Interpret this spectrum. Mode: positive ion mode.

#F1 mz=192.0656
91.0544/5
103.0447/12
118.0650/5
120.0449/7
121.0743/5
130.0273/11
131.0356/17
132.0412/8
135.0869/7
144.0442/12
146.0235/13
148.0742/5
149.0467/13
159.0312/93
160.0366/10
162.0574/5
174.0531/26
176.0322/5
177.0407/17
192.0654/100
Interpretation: C10H10NO3+; most likely C10H9NO3 as [M+H]+. No structure assigned. (p = 0.84). RT 2.8 min.
Peaks: 91.0544 C7H7+; 118.0650 C8H8N+ loss of C2H2O3; 120.0449 C7H6NO+ loss of C3H4O2; 131.0356 C8H5NO+•; 144.0442 C9H6NO+ loss of CH4O2; 148.0742 C9H10NO+ loss of CO2; 149.0467 C8H7NO2+•; 159.0312 C9H5NO2+•; 177.0407 C9H7NO3+•; 192.0654 C10H10NO3+ (precursor)
Structure candidates for C10H9NO3 [M+H]+, most likely first: Penicinolone, COc1cc(=O)[nH]c2cc(O)ccc12: 16%; 8-Hydroxy-3-methoxyquinolin-2(1H)-one, COc1cc2cccc(O)c2[nH]c1=O: 14%; something else: 70%

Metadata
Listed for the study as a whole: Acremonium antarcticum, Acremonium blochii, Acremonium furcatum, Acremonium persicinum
Instrument: impact HD
Preparation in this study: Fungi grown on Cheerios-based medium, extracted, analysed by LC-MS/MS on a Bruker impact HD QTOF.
Medium: Cheerios-based medium
Method: LC-MS/MS, Bruker impact HD
Title: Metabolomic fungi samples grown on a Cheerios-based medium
Keywords: Metabolomic, fungi, Microbes, Cheerios
